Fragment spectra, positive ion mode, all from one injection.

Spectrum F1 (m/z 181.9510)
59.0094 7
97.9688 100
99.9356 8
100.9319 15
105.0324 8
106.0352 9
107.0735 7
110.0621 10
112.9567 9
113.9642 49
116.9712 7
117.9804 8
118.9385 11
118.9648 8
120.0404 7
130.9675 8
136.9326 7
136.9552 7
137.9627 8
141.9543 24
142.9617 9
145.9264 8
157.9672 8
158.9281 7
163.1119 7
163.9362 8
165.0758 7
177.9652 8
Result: Likely inorganic or metal-containing ion. This scan alone may not settle the call. Confidence 0.78. Retention 4.0 min.

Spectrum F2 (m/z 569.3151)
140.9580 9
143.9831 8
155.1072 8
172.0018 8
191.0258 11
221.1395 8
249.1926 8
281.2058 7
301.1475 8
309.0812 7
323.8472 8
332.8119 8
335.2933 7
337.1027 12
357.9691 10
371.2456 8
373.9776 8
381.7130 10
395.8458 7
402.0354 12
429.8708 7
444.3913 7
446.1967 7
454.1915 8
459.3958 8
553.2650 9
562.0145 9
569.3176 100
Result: Ion formula probably C24H50NaO13+. Another ion of the same compound would help confirm this. Retention 5.5 min.

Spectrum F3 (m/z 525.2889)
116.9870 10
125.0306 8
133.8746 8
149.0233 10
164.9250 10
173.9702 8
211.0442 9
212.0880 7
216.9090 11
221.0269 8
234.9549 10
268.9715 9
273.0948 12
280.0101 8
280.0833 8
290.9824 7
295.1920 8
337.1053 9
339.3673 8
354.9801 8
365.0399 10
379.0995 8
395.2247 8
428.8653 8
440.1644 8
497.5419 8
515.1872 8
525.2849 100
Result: Ion formula probably C22H46NaO12+. Another ion of the same compound would help confirm this. Retention 5.5 min.

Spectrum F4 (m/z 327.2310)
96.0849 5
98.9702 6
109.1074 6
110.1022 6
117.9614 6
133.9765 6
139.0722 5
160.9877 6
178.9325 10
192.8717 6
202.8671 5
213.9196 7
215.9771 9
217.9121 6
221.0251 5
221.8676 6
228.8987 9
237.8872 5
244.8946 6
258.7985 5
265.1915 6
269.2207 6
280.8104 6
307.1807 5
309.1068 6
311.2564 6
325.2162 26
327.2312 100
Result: Ion formula probably C20H32NaO2+. Another ion of the same compound would help confirm this. Retention 6.7 min.

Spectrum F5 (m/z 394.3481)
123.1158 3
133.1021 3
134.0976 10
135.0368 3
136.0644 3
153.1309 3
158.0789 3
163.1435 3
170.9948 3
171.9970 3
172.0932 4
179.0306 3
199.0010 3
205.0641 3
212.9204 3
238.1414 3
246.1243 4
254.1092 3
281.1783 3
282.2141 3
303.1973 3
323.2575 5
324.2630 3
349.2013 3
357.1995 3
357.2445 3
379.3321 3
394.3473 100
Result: [M+H]+ of C28H43N; best candidate, uncertain: DODPA, CC(C)(C)CC(C)(C)c1ccc(Nc2ccc(C(C)(C)CC(C)(C)C)cc2)cc1. Retention 6.9 min.

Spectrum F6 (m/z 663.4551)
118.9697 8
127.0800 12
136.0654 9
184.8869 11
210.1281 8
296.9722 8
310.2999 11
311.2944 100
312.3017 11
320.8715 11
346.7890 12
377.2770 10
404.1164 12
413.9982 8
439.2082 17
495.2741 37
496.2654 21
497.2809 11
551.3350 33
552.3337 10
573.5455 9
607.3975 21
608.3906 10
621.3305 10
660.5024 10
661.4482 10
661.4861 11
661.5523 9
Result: Ion formula probably C42H64O4P+. Retention 7.1 min.

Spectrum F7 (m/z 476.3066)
118.9214 10
133.0853 100 C6H13O3+ from *CCOCCOCCO
151.0954 10 C6H15O4+ from *OCCOCCOCCO
172.1006 10
177.1123 19 C8H17O4+ from *CCOCCOCCOCCO
194.9938 9
210.0749 8 C10H12NO4+
221.1361 9 C10H21O5+ from *CCOCCOCCOCCOCCO
239.1666 9
258.1132 8
279.1723 8
279.7538 10
300.1543 9
302.8277 8
308.1413 10
309.1820 9
331.2104 9 C17H31O6+
333.2442 9
357.2543 10
359.2440 9 C19H35O6+
360.0927 12
371.2296 8 C16H35O9+ from *OCCOCCOCCOCCOCCOCCOCCOCCO
397.9955 9
400.9513 8
433.2644 9
440.0891 9
459.2866 15
460.2816 11
Result: [M+NH4]+ of C20H42O11, probably decaethylene glycol, OCCOCCOCCOCCOCCOCCOCCOCCOCCOCCO. Confidence 0.79. Retention 9.4 min.
Chance of each structure for C20H42O11 [M+NH4]+: decaethylene glycol, OCCOCCOCCOCCOCCOCCOCCOCCOCCOCCO 0.79 | other 0.21

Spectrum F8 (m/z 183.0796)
54.9598 5
56.9853 7
71.9250 5
96.9378 6
97.9622 8
98.9602 14
100.9595 5
102.9446 5
105.0330 100 C7H5O+ loss of C6H6
106.0384 28
110.9752 5
115.0578 6
115.9422 6
118.9647 6
124.0434 12
129.0273 8
132.0250 10
140.9980 7
141.9863 7
145.0128 7
152.0597 9
154.0788 7
155.9151 8
167.9794 6
180.0794 8
Result: [M+H]+ of C13H10O; best candidate, uncertain: Benzophenone, O=C(c1ccccc1)c1ccccc1. This scan alone may not settle the call. Confidence 0.70. Retention 10.3 min.
Chance of each structure for C13H10O [M+H]+: Benzophenone, O=C(c1ccccc1)c1ccccc1 0.70 | 1-phenylhepta-3,5-diyn-1-one, CC#CC#CCC(=O)c1ccccc1 0.06 | 2-cyclopenta-2,4-dien-1-ylidene-1-phenylethanone, O=C(C=C1C=CC=C1)c1ccccc1 0.04 | C=C1C=CC=C1C(=O)c1ccccc1 (in silico) 0.03 | other 0.17

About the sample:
Mass spectrometer: maXis
Run type: blank
Project: Cave Bacteria Metabolic Profiling
